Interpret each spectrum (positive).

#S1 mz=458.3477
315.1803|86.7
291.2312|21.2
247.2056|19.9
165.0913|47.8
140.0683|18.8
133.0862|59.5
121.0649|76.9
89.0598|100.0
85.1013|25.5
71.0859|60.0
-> Tentatively CCCCCCCCCc1ccc(OCCOCCOCCOCCOCCO)cc1 or a related isomer (C25H44O6, [M+NH4]+). Estimated probability 0.51. Retention time: 6.9 min.
Possible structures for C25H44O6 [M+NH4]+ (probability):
CCCCCCC(C)(C)c1ccc(OCCOCCOCCOCCOCCO)cc1, p=28%
CCCCCCCCCc1ccc(OCCOCCOCCOCCOCCO)cc1, p=14%
other, p=58%
Assigned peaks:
m/z 71.0859 C5H11+
m/z 85.1013 C6H13+
m/z 121.0649 C8H9O+
m/z 165.0913 C10H13O2+
m/z 247.2056 C17H27O+
m/z 315.1803 C16H27O6+

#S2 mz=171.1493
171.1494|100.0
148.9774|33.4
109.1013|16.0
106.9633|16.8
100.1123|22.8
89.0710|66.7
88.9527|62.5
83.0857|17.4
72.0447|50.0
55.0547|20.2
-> Ion C9H19N2O+, likely [M+H]+ of C9H18N2O; structure open. Estimated probability 0.87. Retention time: 6.9 min.
Possible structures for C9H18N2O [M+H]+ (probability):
3-Cyclohexyl-1,1-dimethylurea, CN(C)C(=O)NC1CCCCC1, p=32%
1-Cyclohexyl-3-ethylurea, CCNC(=O)NC1CCCCC1, p=4%
other, p=64%
Assigned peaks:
m/z 55.0547 C4H7+
m/z 72.0447 C3H6NO+
m/z 83.0857 C6H11+
m/z 89.0710 C3H9N2O+
m/z 100.1123 C6H14N+
m/z 109.1013 C8H13+
m/z 171.1494 precursor

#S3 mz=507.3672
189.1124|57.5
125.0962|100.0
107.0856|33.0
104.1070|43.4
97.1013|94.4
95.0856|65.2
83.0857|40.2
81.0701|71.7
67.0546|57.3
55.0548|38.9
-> Ion formula probably C30H51O6+. Retention time: 7.0 min.
Assigned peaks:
m/z 55.0548 C4H7+
m/z 67.0546 C5H7+
m/z 81.0701 C6H9+
m/z 83.0857 C6H11+
m/z 95.0856 C7H11+
m/z 97.1013 C7H13+
m/z 107.0856 C8H11+
m/z 125.0962 C8H13O+
m/z 189.1124 C9H17O4+

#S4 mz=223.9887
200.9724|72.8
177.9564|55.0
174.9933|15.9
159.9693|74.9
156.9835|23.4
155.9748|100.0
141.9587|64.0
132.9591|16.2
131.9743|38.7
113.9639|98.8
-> Reads as inorganic or metal-containing ion. Estimated probability 0.80. Retention time: 7.0 min.

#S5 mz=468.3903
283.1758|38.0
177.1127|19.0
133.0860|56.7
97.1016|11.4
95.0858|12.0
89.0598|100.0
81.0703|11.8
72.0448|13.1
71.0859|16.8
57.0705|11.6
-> Ion C24H54NO7+, likely [M+NH4]+ of C24H50O7; structure open. Estimated probability 0.86. Retention time: 7.0 min.
Possible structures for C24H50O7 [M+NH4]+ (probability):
Hexaethylene glycol monododecyl ether, CCCCCCCCCCCCOCCOCCOCCOCCOCCOCCO, p=15%
CCCCCCCCCCC(C)OCCOCCOCCOCCOCCOCCO (in silico), p=5%
CCCCCCCC(CCCC)OCCOCCOCCOCCOCCOCCO, p=4%
other, p=76%
Assigned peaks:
m/z 57.0705 C4H9+
m/z 71.0859 C5H11+
m/z 81.0703 C6H9+
m/z 95.0858 C7H11+
m/z 97.1016 C7H13+
m/z 283.1758 C12H27O7+

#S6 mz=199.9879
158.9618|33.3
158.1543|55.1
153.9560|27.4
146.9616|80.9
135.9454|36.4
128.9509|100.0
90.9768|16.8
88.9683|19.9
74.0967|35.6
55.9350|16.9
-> Reads as inorganic or metal-containing ion. Estimated probability 0.80. Retention time: 7.0 min.

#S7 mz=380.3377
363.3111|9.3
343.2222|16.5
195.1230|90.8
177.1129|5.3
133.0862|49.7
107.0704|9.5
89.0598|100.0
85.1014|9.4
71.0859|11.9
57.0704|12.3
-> Tentatively 3,6,9,12-Tetraoxatetracosan-1-ol, CCCCCCCCCCCCOCCOCCOCCOCCO or a related isomer (C20H42O5, [M+NH4]+). Class: Organooxygen compounds. Estimated probability 0.67. Retention time: 7.0 min.
Possible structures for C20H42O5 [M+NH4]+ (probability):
3,6,9,12-Tetraoxatetracosan-1-ol, CCCCCCCCCCCCOCCOCCOCCOCCO, p=67%
2-[2-[2-(2-dodecan-2-yloxyethoxy)ethoxy]ethoxy]ethanol, CCCCCCCCCCC(C)OCCOCCOCCOCCO, p=9%
2-[2-[2-(2-dodecan-3-yloxyethoxy)ethoxy]ethoxy]ethanol, CCCCCCCCCC(CC)OCCOCCOCCOCCO, p=6%
other, p=18%
Assigned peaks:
m/z 57.0704 C4H9+
m/z 71.0859 C5H11+
m/z 85.1014 C6H13+
m/z 107.0704 C4H11O3+
m/z 195.1230 C8H19O5+
m/z 363.3111 C20H43O5+

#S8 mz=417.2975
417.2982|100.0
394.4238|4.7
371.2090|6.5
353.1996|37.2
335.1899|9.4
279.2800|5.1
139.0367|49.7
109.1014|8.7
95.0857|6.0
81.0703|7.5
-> Ion formula probably C26H41O4+. This scan alone may not settle the call. Retention time: 7.0 min.

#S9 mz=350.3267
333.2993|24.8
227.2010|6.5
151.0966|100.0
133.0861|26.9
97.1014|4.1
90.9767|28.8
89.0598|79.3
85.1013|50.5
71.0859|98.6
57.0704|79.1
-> Tentatively 2-[2-(2-tridecoxyethoxy)ethoxy]ethanol, CCCCCCCCCCCCCOCCOCCOCCO or a related isomer (C19H40O4, [M+NH4]+). Estimated probability 0.52. Retention time: 7.1 min.
Possible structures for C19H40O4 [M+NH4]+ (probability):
2-[2-(2-tridecoxyethoxy)ethoxy]ethanol, CCCCCCCCCCCCCOCCOCCOCCO, p=38%
2-[2-[2-(11-methyldodecoxy)ethoxy]ethoxy]ethanol, CC(C)CCCCCCCCCCOCCOCCOCCO, p=7%
other, p=55%
Assigned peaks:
m/z 57.0704 C4H9+
m/z 71.0859 C5H11+
m/z 85.1013 C6H13+
m/z 97.1014 C7H13+
m/z 151.0966 C6H15O4+
m/z 333.2993 C19H41O4+

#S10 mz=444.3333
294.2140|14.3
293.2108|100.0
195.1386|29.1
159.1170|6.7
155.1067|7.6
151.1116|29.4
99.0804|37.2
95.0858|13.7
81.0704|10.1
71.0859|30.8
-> Low-mass fragments fit 159.1170 C12H15+, 95.0858 C7H11+, 81.0704 C6H9+, 71.0859 C5H11+. Retention time: 7.1 min.

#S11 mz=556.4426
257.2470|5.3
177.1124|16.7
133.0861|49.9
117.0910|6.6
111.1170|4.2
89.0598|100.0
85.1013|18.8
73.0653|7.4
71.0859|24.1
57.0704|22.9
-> Likely Octaethylene glycol monododecyl ether, CCCCCCCCCCCCOCCOCCOCCOCCOCCOCCOCCOCCO or a close isomer (C28H58O9, [M+NH4]+). Estimated probability 0.74. Retention time: 7.1 min.
Possible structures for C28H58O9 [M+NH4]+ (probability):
Octaethylene glycol monododecyl ether, CCCCCCCCCCCCOCCOCCOCCOCCOCCOCCOCCOCCO, p=74%
other, p=26%
Assigned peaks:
m/z 57.0704 C4H9+
m/z 71.0859 C5H11+
m/z 73.0653 C4H9O+
m/z 85.1013 C6H13+
m/z 89.0598 C4H9O2+
m/z 111.1170 C8H15+
m/z 117.0910 C6H13O2+
m/z 133.0861 C6H13O3+
m/z 177.1124 C8H17O4+
m/z 257.2470 C16H33O2+

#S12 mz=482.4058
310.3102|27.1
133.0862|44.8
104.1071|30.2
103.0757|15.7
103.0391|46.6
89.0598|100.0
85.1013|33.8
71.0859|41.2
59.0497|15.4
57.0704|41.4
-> Ion formula C25H56NO7+; adduct and structure open. This scan alone may not settle the call. Estimated probability 0.93. Retention time: 7.1 min.
Assigned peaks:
m/z 57.0704 C4H9+
m/z 59.0497 C3H7O+
m/z 71.0859 C5H11+
m/z 85.1013 C6H13+
m/z 103.0391 C4H7O3+
m/z 103.0757 C5H11O2+

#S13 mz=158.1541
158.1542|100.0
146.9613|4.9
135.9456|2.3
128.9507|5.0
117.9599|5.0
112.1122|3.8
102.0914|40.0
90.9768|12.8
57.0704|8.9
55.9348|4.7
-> Ion C9H20NO+, likely [M+H]+ of C9H19NO; structure open. Estimated probability 0.86. Retention time: 7.1 min.
Assigned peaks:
m/z 57.0704 C4H9+
m/z 102.0914 C5H12NO+
m/z 112.1122 C7H14N+
m/z 158.1542 precursor

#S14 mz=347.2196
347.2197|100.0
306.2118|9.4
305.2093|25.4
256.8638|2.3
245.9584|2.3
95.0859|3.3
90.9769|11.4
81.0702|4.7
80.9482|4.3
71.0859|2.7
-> Ion formula probably C19H32NaO4+. This ion alone may not settle the call. Estimated probability 0.57. Retention time: 7.1 min.
Assigned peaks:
m/z 71.0859 C5H11+
m/z 81.0702 C6H9+
m/z 95.0859 C7H11+
m/z 305.2093 C17H30NaO3+
m/z 347.2197 precursor

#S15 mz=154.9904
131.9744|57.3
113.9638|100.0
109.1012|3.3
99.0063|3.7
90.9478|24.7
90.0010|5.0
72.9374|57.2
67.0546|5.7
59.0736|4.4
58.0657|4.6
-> Reads as inorganic or metal-containing ion. Estimated probability 0.80. Retention time: 7.1 min.

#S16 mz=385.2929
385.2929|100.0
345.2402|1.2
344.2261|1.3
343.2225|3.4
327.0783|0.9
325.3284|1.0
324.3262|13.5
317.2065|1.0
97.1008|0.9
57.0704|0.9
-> Ion formula C20H42NaO5+; adduct and structure open. This ion alone may not settle the call. Retention time: 7.1 min.

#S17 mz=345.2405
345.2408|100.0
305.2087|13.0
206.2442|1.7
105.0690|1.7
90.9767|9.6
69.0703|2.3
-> Ion formula probably C20H34NaO3+. This ion alone may not settle the call. Estimated probability 0.85. Retention time: 7.1 min.
Assigned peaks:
m/z 69.0703 C5H9+
m/z 105.0690 C8H9+
m/z 305.2087 C17H30NaO3+
m/z 345.2408 precursor

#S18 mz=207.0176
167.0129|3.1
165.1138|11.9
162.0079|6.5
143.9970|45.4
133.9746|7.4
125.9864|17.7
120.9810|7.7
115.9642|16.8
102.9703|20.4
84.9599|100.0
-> Reads as inorganic or metal-containing ion. Estimated probability 0.80. Retention time: 7.1 min.

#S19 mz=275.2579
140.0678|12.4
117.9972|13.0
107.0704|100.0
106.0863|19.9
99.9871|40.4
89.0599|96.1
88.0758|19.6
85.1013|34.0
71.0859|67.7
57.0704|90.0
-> Tentatively 2-(2-dodecoxyethoxy)ethanol, CCCCCCCCCCCCOCCOCCO or a related isomer (C16H34O3, [M+H]+). Estimated probability 0.68. Retention time: 7.1 min.
Possible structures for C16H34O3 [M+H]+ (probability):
2-(2-dodecoxyethoxy)ethanol, CCCCCCCCCCCCOCCOCCO, p=68%
3-dodecoxy-2-methoxypropan-1-ol, CCCCCCCCCCCCOCC(CO)OC, p=3%
other, p=29%
Assigned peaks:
m/z 57.0704 C4H9+
m/z 71.0859 C5H11+
m/z 85.1013 C6H13+
m/z 107.0704 C4H11O3+

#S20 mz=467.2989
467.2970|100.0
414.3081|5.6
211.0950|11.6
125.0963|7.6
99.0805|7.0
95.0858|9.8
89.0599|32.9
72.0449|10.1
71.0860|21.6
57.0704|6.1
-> Ion formula probably C24H44NaO7+. Retention time: 7.2 min.
Assigned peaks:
m/z 57.0704 C4H9+
m/z 71.0860 C5H11+
m/z 95.0858 C7H11+
m/z 99.0805 C6H11O+
m/z 125.0963 C8H13O+
m/z 211.0950 C9H16NaO4+
m/z 467.2970 precursor

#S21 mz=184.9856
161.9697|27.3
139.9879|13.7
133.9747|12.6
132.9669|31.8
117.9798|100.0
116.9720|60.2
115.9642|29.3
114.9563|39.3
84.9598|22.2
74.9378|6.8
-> Reads as inorganic or metal-containing ion. Estimated probability 0.80. Retention time: 7.2 min.

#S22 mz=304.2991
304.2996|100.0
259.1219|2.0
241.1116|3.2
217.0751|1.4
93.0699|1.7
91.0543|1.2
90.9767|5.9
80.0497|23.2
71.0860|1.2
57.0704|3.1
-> Likely Cetylpyridinium, CCCCCCCCCCCCCCCC[n+]1ccccc1 or a close isomer (C21H38N, [M]+). Class: Pyridines and derivatives. Estimated probability 0.89. Retention time: 7.2 min.
Possible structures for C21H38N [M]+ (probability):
Cetylpyridinium, CCCCCCCCCCCCCCCC[n+]1ccccc1, p=89%
other, p=11%
Assigned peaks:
m/z 57.0704 C4H9+
m/z 71.0860 C5H11+
m/z 80.0497 C5H6N+
m/z 91.0543 C7H7+
m/z 93.0699 C7H9+
m/z 304.2996 precursor

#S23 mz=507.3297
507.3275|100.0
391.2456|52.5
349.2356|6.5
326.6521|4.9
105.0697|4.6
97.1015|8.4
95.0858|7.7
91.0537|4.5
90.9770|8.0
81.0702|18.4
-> Ranked ion formulas (unconfirmed): C27H48NaO7+ (76% of fragment height). Low-mass fragments fit 105.0697 C8H9+, 97.1015 C7H13+, 95.0858 C7H11+, 91.0537 C7H7+, 81.0702 C6H9+. Retention time: 7.3 min.

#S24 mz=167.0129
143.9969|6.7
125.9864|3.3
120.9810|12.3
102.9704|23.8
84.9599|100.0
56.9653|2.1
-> Reads as inorganic or metal-containing ion. Estimated probability 0.80. Retention time: 7.3 min.

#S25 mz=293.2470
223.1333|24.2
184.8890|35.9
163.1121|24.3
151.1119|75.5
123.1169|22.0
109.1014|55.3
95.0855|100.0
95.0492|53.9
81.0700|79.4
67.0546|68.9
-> Tentatively the lipid FA 18:3 methyl ester (C19H32O2, [M+H]+). Estimated probability 0.81. Retention time: 7.3 min.
Assigned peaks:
m/z 67.0546 C5H7+
m/z 81.0700 C6H9+
m/z 95.0492 C6H7O+
m/z 95.0855 C7H11+
m/z 109.1014 C8H13+
m/z 123.1169 C9H15+
m/z 151.1119 C10H15O+
m/z 163.1121 C11H15O+

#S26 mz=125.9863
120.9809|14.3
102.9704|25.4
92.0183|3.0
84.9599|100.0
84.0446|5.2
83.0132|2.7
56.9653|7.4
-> Likely calcium adduct ion: CaC3H4NO2+. Estimated probability 0.65. Retention time: 7.3 min.

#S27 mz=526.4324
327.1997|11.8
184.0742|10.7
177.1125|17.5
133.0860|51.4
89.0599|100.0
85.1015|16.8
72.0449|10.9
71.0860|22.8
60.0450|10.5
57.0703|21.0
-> Tentatively CCCCCCCCCCCCCOCCOCCOCCOCCOCCOCCOCCO or a related isomer (C27H56O8, [M+NH4]+). Class: Organooxygen compounds. Estimated probability 0.68. Retention time: 7.3 min.
Possible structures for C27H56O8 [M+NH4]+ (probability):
CCCCCCCCCCCCCOCCOCCOCCOCCOCCOCCOCCO, p=68%
CC(C)CCCCCCCCCCOCCOCCOCCOCCOCCOCCOCCO, p=4%
other, p=28%
Assigned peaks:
m/z 57.0703 C4H9+
m/z 71.0860 C5H11+
m/z 85.1015 C6H13+

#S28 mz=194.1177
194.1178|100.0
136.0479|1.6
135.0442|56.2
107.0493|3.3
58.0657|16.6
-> [M]+ of C11H16NO2; best candidate, uncertain: (4-carboxyphenyl)methyl-trimethylazanium, C[N+](C)(C)Cc1ccc(C(=O)O)cc1. Estimated probability 0.58. Retention time: 7.3 min.
Possible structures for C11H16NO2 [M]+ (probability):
(4-carboxyphenyl)methyl-trimethylazanium, C[N+](C)(C)Cc1ccc(C(=O)O)cc1, p=58%
(3-carboxyphenyl)methyl-trimethylazanium, C[N+](C)(C)Cc1cccc(C(=O)O)c1, p=6%
other, p=36%
Assigned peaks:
m/z 58.0657 C3H8N+
m/z 107.0493 C7H7O+
m/z 135.0442 C8H7O2+
m/z 194.1178 precursor

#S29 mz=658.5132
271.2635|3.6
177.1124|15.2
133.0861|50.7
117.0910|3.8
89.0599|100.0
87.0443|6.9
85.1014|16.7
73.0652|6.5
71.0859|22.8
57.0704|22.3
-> Tentatively C13-Alcohol-10-ethoxylate, CCCCCCCCCCCCCOCCOCCOCCOCCOCCOCCOCCOCCOCCOCCO or a related isomer (C33H68O11, [M+NH4]+). Estimated probability 0.52. Retention time: 7.4 min.
Possible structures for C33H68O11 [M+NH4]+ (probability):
C13-Alcohol-10-ethoxylate, CCCCCCCCCCCCCOCCOCCOCCOCCOCCOCCOCCOCCOCCOCCO, p=28%
CC(C)CCCCCCCCCCOCCOCCOCCOCCOCCOCCOCCOCCOCCOCCO, p=4%
other, p=68%
Assigned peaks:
m/z 57.0704 C4H9+
m/z 71.0859 C5H11+
m/z 73.0652 C4H9O+
m/z 85.1014 C6H13+
m/z 87.0443 C4H7O2+
m/z 89.0599 C4H9O2+
m/z 133.0861 C6H13O3+
m/z 177.1124 C8H17O4+

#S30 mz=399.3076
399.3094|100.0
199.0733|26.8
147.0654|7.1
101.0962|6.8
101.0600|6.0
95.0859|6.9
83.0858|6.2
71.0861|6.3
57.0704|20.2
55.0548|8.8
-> Ion C21H44NaO5+, likely [M+Na]+ of C21H44O5; structure open. This ion alone may not settle the call. Estimated probability 0.90. Retention time: 7.4 min.
Assigned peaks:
m/z 55.0548 C4H7+
m/z 57.0704 C4H9+
m/z 71.0861 C5H11+
m/z 83.0858 C6H11+
m/z 95.0859 C7H11+
m/z 101.0600 C5H9O2+
m/z 101.0962 C6H13O+
m/z 147.0654 C6H11O4+
m/z 399.3094 precursor

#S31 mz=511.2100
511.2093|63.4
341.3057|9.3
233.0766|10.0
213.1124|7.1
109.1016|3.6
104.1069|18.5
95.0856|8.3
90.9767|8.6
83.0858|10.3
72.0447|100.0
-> Ion formula probably C30H32NaO6+. This scan alone may not settle the call. Much of the strong signal is not assigned to this ion. Retention time: 7.4 min.

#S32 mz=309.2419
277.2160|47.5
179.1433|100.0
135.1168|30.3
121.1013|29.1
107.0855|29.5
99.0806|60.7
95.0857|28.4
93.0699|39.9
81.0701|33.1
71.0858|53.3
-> Tentatively the lipid FA 18:3;O methyl ester (C19H32O3, [M+H]+). Estimated probability 0.65. Retention time: 7.5 min.
Assigned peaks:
m/z 71.0858 C5H11+
m/z 81.0701 C6H9+
m/z 93.0699 C7H9+
m/z 95.0857 C7H11+
m/z 99.0806 C6H11O+
m/z 107.0855 C8H11+
m/z 121.1013 C9H13+
m/z 135.1168 C10H15+
m/z 179.1433 C12H19O+
m/z 277.2160 C18H29O2+

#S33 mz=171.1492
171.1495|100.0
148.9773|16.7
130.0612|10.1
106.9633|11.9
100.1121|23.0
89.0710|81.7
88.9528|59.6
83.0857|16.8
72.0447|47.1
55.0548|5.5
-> Ion C9H19N2O+, likely [M+H]+ of C9H18N2O; structure open. Estimated probability 0.88. Retention time: 7.5 min.
Possible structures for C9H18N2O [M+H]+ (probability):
3-Cyclohexyl-1,1-dimethylurea, CN(C)C(=O)NC1CCCCC1, p=32%
1-Cyclohexyl-3-ethylurea, CCNC(=O)NC1CCCCC1, p=4%
other, p=64%
Assigned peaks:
m/z 55.0548 C4H7+
m/z 72.0447 C3H6NO+
m/z 83.0857 C6H11+
m/z 89.0710 C3H9N2O+
m/z 100.1121 C6H14N+
m/z 171.1495 precursor

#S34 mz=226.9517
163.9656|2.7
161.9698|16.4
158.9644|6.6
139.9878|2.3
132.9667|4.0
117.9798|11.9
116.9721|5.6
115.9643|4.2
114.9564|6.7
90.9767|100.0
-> Reads as inorganic or metal-containing ion. Estimated probability 0.80. Retention time: 7.5 min.
